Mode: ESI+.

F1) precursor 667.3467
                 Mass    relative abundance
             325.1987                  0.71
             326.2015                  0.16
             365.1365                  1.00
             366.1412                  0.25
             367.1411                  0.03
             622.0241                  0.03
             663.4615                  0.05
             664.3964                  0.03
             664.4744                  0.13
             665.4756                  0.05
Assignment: Ranked ion formulas (unconfirmed): C38H51O10+ (71% of fragment height). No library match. RT 7.4 min.

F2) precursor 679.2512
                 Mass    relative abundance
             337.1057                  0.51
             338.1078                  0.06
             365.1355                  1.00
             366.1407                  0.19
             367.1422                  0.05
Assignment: Ranked ion formulas (unconfirmed): C40H39O10+ (100% of fragment height). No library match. RT 7.3 min.

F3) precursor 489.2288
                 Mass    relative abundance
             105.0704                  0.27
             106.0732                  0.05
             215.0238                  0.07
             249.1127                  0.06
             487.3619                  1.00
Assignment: Tentative composition C30H33O6+. Another ion of the same compound would help confirm this. Much of the strong signal is not assigned to this ion. RT 7.7 min.

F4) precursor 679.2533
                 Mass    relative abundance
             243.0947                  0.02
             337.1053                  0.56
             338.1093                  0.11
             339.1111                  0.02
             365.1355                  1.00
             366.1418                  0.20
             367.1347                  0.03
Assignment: Ranked ion formulas (unconfirmed): C40H39O10+ (95% of fragment height). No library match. RT 6.7 min.

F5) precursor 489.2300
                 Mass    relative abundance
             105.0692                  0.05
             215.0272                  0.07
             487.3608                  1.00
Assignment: Tentative composition C30H33O6+. Another ion of the same compound would help confirm this. Much of the strong signal is not assigned to this ion. RT 7.7 min.

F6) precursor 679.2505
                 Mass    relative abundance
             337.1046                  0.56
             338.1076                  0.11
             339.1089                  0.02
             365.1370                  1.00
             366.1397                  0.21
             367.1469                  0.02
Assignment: Ranked ion formulas (unconfirmed): C29H43O18+ (100% of fragment height). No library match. RT 6.7 min.

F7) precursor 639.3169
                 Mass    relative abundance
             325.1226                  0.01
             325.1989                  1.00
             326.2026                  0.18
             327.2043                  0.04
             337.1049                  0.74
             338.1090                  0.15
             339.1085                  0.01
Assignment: Ranked ion formulas (unconfirmed): C36H47O10+ (100% of fragment height). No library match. RT 7.4 min.

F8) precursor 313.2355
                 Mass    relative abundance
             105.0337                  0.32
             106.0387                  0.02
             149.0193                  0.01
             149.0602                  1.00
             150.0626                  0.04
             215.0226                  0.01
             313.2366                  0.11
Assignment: Ranked ion formulas (unconfirmed): C18H33O4+ (73% of fragment height). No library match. RT 6.6 min.

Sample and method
Mass spectrometer: maXis
Run type: blank
Method: C18 RP-UPLC maXis Impact positive mode
